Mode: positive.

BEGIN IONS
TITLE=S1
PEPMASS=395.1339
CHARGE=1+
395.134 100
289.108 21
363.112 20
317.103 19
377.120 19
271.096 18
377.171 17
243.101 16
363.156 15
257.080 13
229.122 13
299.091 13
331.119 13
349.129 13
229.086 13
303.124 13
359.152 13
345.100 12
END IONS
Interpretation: Best ion formula, uncertain: C19H23O9+. A better scan would help confirm this. It comes off at 294 s.
Peak assignments: m/z 229.086 C14H13O3+ | m/z 229.122 C15H17O2+ | m/z 289.108 C16H17O5+ | m/z 303.124 C17H19O5+ (C2H4O4 lost) | m/z 317.103 C17H17O6+ (C2H6O3 lost) | m/z 331.119 C18H19O6+ (CH2O2 + H2O lost) | m/z 349.129 C18H21O7+ (CH2O2 lost) | m/z 395.134 precursor

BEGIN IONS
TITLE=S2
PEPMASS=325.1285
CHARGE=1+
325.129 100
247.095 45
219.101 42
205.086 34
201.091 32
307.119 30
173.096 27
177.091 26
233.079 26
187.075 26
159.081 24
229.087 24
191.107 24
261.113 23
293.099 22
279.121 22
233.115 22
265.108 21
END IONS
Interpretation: Ion C16H21O7+, likely [M+H]+ of C16H20O7; structure open. It comes off at 295 s.
Peak assignments: m/z 159.081 C11H11O+ | m/z 173.096 C12H13O+ | m/z 177.091 C11H13O2+ | m/z 187.075 C12H11O2+ | m/z 191.107 C12H15O2+ | m/z 201.091 C13H13O2+ | m/z 229.087 C14H13O3+ (C2H8O4 lost) | m/z 261.113 C15H17O4+ (CH2O2 + H2O lost) | m/z 265.108 C14H17O5+ (C2H4O2 lost) | m/z 307.119 C16H19O6+ (H2O lost) | m/z 325.129 precursor

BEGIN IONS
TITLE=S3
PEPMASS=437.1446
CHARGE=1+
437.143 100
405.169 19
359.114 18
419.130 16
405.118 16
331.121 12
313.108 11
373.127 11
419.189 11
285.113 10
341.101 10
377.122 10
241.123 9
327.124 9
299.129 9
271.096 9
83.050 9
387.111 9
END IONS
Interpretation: Ion C21H25O10+, likely [M+H]+ of C21H24O10; structure open. It comes off at 295 s.
Peak assignments: m/z 83.050 C5H7O+ | m/z 241.123 C16H17O2+ | m/z 285.113 C17H17O4+ | m/z 299.129 C18H19O4+ | m/z 313.108 C18H17O5+ | m/z 327.124 C19H19O5+ | m/z 359.114 C19H19O7+ (C2H6O3 lost) | m/z 437.143 precursor

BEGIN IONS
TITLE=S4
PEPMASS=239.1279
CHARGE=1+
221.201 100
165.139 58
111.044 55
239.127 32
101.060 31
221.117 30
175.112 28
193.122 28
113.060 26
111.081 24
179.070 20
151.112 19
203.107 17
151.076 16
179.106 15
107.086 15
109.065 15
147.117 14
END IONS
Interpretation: Composition C13H19O4+; not identified further. It comes off at 303 s.
Peak assignments: m/z 101.060 C5H9O2+ | m/z 107.086 C8H11+ | m/z 109.065 C7H9O+ | m/z 111.044 C6H7O2+ | m/z 111.081 C7H11O+ | m/z 113.060 C6H9O2+ | m/z 147.117 C11H15+ (C2H4O4 lost) | m/z 151.076 C9H11O2+ (C4H8O2 lost) | m/z 151.112 C10H15O+ (C3H4O3 lost) | m/z 175.112 C12H15O+ (CH2O2 + H2O lost) | m/z 179.070 C10H11O3+ (C3H8O lost) | m/z 193.122 C12H17O2+ (CH2O2 lost) | m/z 203.107 C13H15O2+ (2 H2O lost) | m/z 239.127 precursor

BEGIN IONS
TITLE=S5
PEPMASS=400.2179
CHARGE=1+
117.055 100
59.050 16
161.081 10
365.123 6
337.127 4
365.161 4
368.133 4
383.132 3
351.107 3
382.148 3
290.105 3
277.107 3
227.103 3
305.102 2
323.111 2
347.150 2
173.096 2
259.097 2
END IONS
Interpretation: By mass alone: 161.081 C7H13O4+, 117.055 C5H9O3+. Formula candidates: C16H34NO10+ (score 0.15, explains 32%). It comes off at 305 s.

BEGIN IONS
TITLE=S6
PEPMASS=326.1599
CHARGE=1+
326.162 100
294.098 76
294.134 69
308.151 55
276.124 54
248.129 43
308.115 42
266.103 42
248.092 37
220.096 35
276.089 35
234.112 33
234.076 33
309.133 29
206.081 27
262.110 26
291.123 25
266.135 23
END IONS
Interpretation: Composition C16H24NO6+; not identified further. It comes off at 308 s.
Peak assignments: m/z 248.092 C13H14NO4+ (C3H10O2 lost) | m/z 248.129 C14H18NO3+ (C2H6O3 lost) | m/z 266.103 C13H16NO5+ (C3H8O lost) | m/z 276.124 C15H18NO4+ (CH6O2 lost) | m/z 291.123 C16H19O5+ (H2O + NH3 lost) | m/z 294.134 C15H20NO5+ (CH4O lost) | m/z 308.151 C16H22NO5+ (H2O lost) | m/z 309.133 C16H21O6+ (NH3 lost) | m/z 326.162 precursor

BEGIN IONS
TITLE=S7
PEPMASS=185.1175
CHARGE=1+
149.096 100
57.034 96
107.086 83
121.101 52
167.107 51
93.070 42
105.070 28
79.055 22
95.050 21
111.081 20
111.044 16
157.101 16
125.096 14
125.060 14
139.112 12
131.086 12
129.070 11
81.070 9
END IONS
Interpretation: Ion C10H17O3+, likely [M+H]+ of C10H16O3; structure open. It comes off at 311 s.
Peak assignments: m/z 57.034 C3H5O+ | m/z 79.055 C6H7+ | m/z 81.070 C6H9+ | m/z 93.070 C7H9+ (C3H8O3 lost) | m/z 95.050 C6H7O+ (C4H10O2 lost) | m/z 105.070 C8H9+ (C2H8O3 lost) | m/z 107.086 C8H11+ (C2H6O3 lost) | m/z 111.044 C6H7O2+ (C4H10O lost) | m/z 111.081 C7H11O+ (C3H6O2 lost) | m/z 121.101 C9H13+ (CH2O2 + H2O lost) | m/z 125.060 C7H9O2+ (C3H8O lost) | m/z 125.096 C8H13O+ (C2H4O2 lost) | m/z 131.086 C10H11+ (3 H2O lost) | m/z 139.112 C9H15O+ (CH2O2 lost) | m/z 149.096 C10H13O+ (2 H2O lost) | m/z 167.107 C10H15O2+ (H2O lost)

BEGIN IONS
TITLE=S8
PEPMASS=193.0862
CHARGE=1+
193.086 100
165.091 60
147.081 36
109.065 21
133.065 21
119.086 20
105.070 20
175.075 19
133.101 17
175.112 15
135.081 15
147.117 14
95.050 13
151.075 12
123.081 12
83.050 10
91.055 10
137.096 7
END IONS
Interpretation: Composition C11H13O3+; not identified further. A better scan would help confirm this. It comes off at 312 s.
Peak assignments: m/z 83.050 C5H7O+ | m/z 91.055 C7H7+ | m/z 95.050 C6H7O+ (C5H6O2 lost) | m/z 105.070 C8H9+ (C3H4O3 lost) | m/z 109.065 C7H9O+ (C4H4O2 lost) | m/z 119.086 C9H11+ (C2H2O3 lost) | m/z 123.081 C8H11O+ (C3H2O2 lost) | m/z 133.065 C9H9O+ (C2H4O2 lost) | m/z 135.081 C9H11O+ (C2H2O2 lost) | m/z 137.096 C9H13O+ (C2O2 lost) | m/z 147.081 C10H11O+ (CH2O2 lost) | m/z 151.075 C9H11O2+ (C2H2O lost) | m/z 165.091 C10H13O2+ (CO lost) | m/z 175.075 C11H11O2+ (H2O lost) | m/z 193.086 precursor

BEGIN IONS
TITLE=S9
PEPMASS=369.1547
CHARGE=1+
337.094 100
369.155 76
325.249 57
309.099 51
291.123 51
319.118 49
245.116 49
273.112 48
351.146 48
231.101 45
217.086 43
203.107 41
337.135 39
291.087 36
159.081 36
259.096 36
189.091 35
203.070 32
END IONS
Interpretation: Ion C18H25O8+, likely [M+H]+ of C18H24O8; structure open. It comes off at 314 s.
Peak assignments: m/z 159.081 C11H11O+ | m/z 189.091 C12H13O2+ | m/z 203.107 C13H15O2+ | m/z 273.112 C16H17O4+ (C2H8O4 lost) | m/z 291.087 C15H15O6+ (C3H10O2 lost) | m/z 291.123 C16H19O5+ (C2H6O3 lost) | m/z 319.118 C17H19O6+ (CH6O2 lost) | m/z 369.155 precursor

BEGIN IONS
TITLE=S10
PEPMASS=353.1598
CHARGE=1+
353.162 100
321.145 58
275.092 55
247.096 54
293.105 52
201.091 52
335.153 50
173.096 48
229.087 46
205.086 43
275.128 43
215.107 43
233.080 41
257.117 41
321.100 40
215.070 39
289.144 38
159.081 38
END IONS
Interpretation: Ion C18H25O7+, likely [M+H]+ of C18H24O7; structure open. It comes off at 316 s.
Peak assignments: m/z 159.081 C11H11O+ | m/z 173.096 C12H13O+ | m/z 201.091 C13H13O2+ | m/z 215.107 C14H15O2+ | m/z 257.117 C16H17O3+ (C2H8O4 lost) | m/z 275.092 C15H15O5+ (C3H10O2 lost) | m/z 275.128 C16H19O4+ (C2H6O3 lost) | m/z 289.144 C17H21O4+ (CH2O2 + H2O lost) | m/z 353.162 precursor

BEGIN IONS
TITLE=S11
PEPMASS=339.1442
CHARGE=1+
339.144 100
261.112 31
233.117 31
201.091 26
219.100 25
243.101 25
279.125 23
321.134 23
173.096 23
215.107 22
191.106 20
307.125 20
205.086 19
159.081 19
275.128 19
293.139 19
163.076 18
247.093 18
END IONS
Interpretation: Composition C17H23O7+; not identified further. It comes off at 318 s.
Peak assignments: m/z 159.081 C11H11O+ | m/z 163.076 C10H11O2+ | m/z 173.096 C12H13O+ | m/z 201.091 C13H13O2+ | m/z 215.107 C14H15O2+ | m/z 275.128 C16H19O4+ (CH2O2 + H2O lost) | m/z 293.139 C16H21O5+ (CH2O2 lost) | m/z 321.134 C17H21O6+ (H2O lost) | m/z 339.144 precursor

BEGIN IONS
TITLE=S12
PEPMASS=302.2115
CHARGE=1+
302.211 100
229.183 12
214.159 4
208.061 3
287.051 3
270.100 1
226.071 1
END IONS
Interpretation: Best ion formula, uncertain: C19H28NO2+. It comes off at 318 s.
Peak assignments: m/z 214.159 C15H20N+ (C4H8O2 lost) | m/z 229.183 C16H23N+• | m/z 302.211 precursor

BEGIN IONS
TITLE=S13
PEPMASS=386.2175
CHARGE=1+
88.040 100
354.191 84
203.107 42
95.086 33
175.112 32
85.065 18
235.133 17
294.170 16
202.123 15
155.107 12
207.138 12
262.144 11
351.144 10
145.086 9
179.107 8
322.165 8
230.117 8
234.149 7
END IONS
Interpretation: Ion C19H32NO7+, likely [M+H]+ of C19H31NO7; structure open. It comes off at 323 s.
Peak assignments: m/z 85.065 C5H9O+ | m/z 88.040 C3H6NO2+ | m/z 95.086 C7H11+ | m/z 145.086 C7H13O3+ | m/z 155.107 C9H15O2+ | m/z 175.112 C12H15O+ | m/z 179.107 C11H15O2+ | m/z 202.123 C13H16NO+ | m/z 203.107 C13H15O2+ | m/z 207.138 C13H19O2+ | m/z 234.149 C14H20NO2+ | m/z 235.133 C14H19O3+ | m/z 294.170 C16H24NO4+ (C3H8O3 lost) | m/z 322.165 C17H24NO5+ (C2H8O2 lost)

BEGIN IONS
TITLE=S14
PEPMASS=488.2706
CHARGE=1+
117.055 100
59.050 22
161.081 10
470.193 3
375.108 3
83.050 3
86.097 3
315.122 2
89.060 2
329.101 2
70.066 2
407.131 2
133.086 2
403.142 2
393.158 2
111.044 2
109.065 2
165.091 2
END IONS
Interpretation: Ion C20H42NO12+, likely [M+NH4]+ of C20H38O12; structure open. Likely class: Carboxylic acids and derivatives. It comes off at 330 s.
Possible structures for C20H38O12 [M+NH4]+ (probability): COC(=O)COCCOCCOCCOCCOCCOCCOCCOCC(=O)OC: 0.46 | O=C(O)CCOCCOCCOCCOCCOCCOCCOCCOCCC(=O)O: 0.08 | something else: 0.46
Peak assignments: m/z 59.050 C3H7O+ | m/z 117.055 C5H9O3+ | m/z 161.081 C7H13O4+

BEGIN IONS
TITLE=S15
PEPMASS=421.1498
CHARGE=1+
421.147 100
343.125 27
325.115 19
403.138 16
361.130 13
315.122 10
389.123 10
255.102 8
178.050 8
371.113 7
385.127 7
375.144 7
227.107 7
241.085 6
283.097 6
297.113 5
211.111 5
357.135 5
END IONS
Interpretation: Mass differences fit C2H4O2 to 361.130, CH2O2 + H2O to 357.135. It comes off at 331 s.

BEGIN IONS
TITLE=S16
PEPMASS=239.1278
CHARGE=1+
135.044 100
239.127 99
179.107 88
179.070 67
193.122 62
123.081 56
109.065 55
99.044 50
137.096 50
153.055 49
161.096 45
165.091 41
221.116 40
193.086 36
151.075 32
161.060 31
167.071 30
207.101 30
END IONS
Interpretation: Mass differences fit CH2O2 to 193.122, C2H6O to 193.086, C2H4O2 to 179.107. By mass alone: 167.071 C9H11O3+, 161.096 C11H13O+, 153.055 C8H9O3+, 137.096 C9H13O+, 123.081 C8H11O+, 109.065 C7H9O+, 99.044 C5H7O2+. It comes off at 341 s.

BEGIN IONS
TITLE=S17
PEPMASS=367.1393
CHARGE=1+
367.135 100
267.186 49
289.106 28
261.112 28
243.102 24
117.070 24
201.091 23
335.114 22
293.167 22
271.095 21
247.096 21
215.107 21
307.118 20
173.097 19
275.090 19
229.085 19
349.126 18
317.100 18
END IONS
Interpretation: Mass differences fit CH4O to 335.114, C2H4O2 to 307.118. By mass alone: 117.070 C9H9+. It comes off at 342 s.

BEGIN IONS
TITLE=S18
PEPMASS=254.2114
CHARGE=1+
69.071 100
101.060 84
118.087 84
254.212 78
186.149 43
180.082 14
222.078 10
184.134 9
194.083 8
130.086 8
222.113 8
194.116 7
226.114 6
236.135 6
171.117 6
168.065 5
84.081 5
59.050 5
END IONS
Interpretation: Mass differences fit C5H8 to 186.149. Formula candidates: C15H28NO2+ (score 0.82, explains 59%). The first would be C15H27NO2 as [M+H]+. Assuming C15H28NO2+: peaks explained: 186.149 C10H20NO2+, 184.134 C10H18NO2+, 130.086 C6H12NO2+, 118.087 C5H12NO2+, 101.060 C5H9O2+, 84.081 C5H10N+, 69.071 C5H9+, 59.050 C3H7O+. It comes off at 352 s.

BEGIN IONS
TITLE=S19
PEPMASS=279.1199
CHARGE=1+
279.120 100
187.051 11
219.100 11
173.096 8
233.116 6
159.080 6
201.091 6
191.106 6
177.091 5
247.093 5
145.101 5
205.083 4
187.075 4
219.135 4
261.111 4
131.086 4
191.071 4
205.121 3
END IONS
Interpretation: Best ion formula, uncertain: C13H20NaO5+. Another ion of the same compound would help confirm this. It comes off at 358 s.
Peak assignments: m/z 131.086 C10H11+ | m/z 145.101 C11H13+ | m/z 159.080 C11H11O+ | m/z 173.096 C12H13O+ | m/z 177.091 C11H13O2+ | m/z 187.075 C12H11O2+ (CH9NaO3 lost) | m/z 191.071 C11H11O3+ (C2H9NaO2 lost) | m/z 191.106 C12H15O2+ (CH5NaO3 lost) | m/z 201.091 C13H13O2+ (H7NaO3 lost) | m/z 205.121 C11H18NaO2+ (C2H2O3 lost) | m/z 219.100 C11H16NaO3+ (C2H4O2 lost) | m/z 233.116 C12H18NaO3+ (CH2O2 lost) | m/z 261.111 C13H18NaO4+ (H2O lost) | m/z 279.120 precursor

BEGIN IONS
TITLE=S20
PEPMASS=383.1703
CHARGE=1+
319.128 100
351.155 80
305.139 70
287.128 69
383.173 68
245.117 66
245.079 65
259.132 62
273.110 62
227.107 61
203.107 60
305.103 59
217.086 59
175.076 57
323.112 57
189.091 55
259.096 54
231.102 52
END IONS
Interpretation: Ion C19H27O8+, likely [M+H]+ of C19H26O8; structure open. It comes off at 358 s.
Peak assignments: m/z 175.076 C11H11O2+ | m/z 189.091 C12H13O2+ | m/z 203.107 C13H15O2+ | m/z 217.086 C13H13O3+ | m/z 231.102 C14H15O3+ | m/z 287.128 C17H19O4+ (C2H8O4 lost) | m/z 305.103 C16H17O6+ (C3H10O2 lost) | m/z 305.139 C17H21O5+ (C2H6O3 lost) | m/z 383.173 precursor

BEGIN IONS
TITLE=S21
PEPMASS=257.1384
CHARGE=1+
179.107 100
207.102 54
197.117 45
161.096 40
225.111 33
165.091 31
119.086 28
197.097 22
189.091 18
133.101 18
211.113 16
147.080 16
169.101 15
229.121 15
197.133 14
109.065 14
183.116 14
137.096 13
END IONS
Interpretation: Ion C13H21O5+, likely [M+H]+ of C13H20O5; structure open. It comes off at 360 s.
Peak assignments: m/z 109.065 C7H9O+ | m/z 119.086 C9H11+ | m/z 133.101 C10H13+ | m/z 137.096 C9H13O+ | m/z 147.080 C10H11O+ | m/z 161.096 C11H13O+ (C2H8O4 lost) | m/z 165.091 C10H13O2+ (C3H8O3 lost) | m/z 179.107 C11H15O2+ (C2H6O3 lost) | m/z 189.091 C12H13O2+ (CH8O3 lost) | m/z 197.117 C11H17O3+ (C2H4O2 lost) | m/z 207.102 C12H15O3+ (CH6O2 lost)

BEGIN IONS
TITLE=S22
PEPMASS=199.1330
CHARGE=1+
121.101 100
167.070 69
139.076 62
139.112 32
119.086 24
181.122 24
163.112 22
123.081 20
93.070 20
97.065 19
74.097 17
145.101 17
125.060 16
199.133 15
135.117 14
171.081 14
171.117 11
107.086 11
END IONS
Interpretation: Ion C11H19O3+, likely [M+H]+ of C11H18O3; structure open. It comes off at 362 s.
Peak assignments: m/z 93.070 C7H9+ | m/z 97.065 C6H9O+ | m/z 107.086 C8H11+ (C3H8O3 lost) | m/z 119.086 C9H11+ (C2H8O3 lost) | m/z 121.101 C9H13+ (C2H6O3 lost) | m/z 123.081 C8H11O+ (C3H8O2 lost) | m/z 125.060 C7H9O2+ (C4H10O lost) | m/z 135.117 C10H15+ (CH2O2 + H2O lost) | m/z 139.076 C8H11O2+ (C3H8O lost) | m/z 139.112 C9H15O+ (C2H4O2 lost) | m/z 145.101 C11H13+ (3 H2O lost) | m/z 163.112 C11H15O+ (2 H2O lost) | m/z 181.122 C11H17O2+ (H2O lost) | m/z 199.133 precursor

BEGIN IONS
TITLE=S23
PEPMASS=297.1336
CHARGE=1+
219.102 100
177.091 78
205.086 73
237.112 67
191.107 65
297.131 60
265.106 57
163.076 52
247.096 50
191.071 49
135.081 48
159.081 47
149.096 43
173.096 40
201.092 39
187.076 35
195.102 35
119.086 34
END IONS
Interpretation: Mass differences fit C2H4O2 to 237.112, C6H10O5 to 135.081. By mass alone: 173.096 C12H13O+, 159.081 C11H11O+, 149.096 C10H13O+, 135.081 C9H11O+, 119.086 C9H11+. It comes off at 368 s.

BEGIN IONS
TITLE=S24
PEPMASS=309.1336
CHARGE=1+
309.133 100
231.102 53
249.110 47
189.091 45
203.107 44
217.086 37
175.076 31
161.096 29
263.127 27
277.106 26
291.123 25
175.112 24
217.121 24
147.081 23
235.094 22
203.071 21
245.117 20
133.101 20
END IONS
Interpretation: Ion C16H21O6+, likely [M+H]+ of C16H20O6; structure open. It comes off at 370 s.
Peak assignments: m/z 133.101 C10H13+ | m/z 147.081 C10H11O+ | m/z 161.096 C11H13O+ | m/z 175.076 C11H11O2+ | m/z 175.112 C12H15O+ | m/z 189.091 C12H13O2+ | m/z 203.071 C12H11O3+ | m/z 203.107 C13H15O2+ | m/z 217.086 C13H13O3+ (C3H8O3 lost) | m/z 231.102 C14H15O3+ (C2H6O3 lost) | m/z 245.117 C15H17O3+ (CH2O2 + H2O lost) | m/z 291.123 C16H19O5+ (H2O lost) | m/z 309.133 precursor

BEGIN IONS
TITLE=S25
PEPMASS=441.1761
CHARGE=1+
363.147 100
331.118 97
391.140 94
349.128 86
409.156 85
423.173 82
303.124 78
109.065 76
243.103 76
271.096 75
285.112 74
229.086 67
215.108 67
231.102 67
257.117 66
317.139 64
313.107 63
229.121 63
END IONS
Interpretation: Ion C21H29O10+, likely [M+H]+ of C21H28O10; structure open. It comes off at 370 s.
Peak assignments: m/z 109.065 C7H9O+ | m/z 215.108 C14H15O2+ | m/z 229.086 C14H13O3+ | m/z 231.102 C14H15O3+ | m/z 243.103 C15H15O3+ | m/z 257.117 C16H17O3+ | m/z 303.124 C17H19O5+ | m/z 317.139 C18H21O5+ | m/z 331.118 C18H19O6+ | m/z 391.140 C20H23O8+ (CH6O2 lost)

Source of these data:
Source given for the study: dissolved organic matter
Instrument: Q Exactive Plus
Preparation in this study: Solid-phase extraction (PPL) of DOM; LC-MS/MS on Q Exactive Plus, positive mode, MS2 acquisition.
Material: dissolved organic matter, PPL extract
Project: NIOZ data for DOM interlaboratory study
Tags: NIOZ DOM interlaboratory study data
Accession: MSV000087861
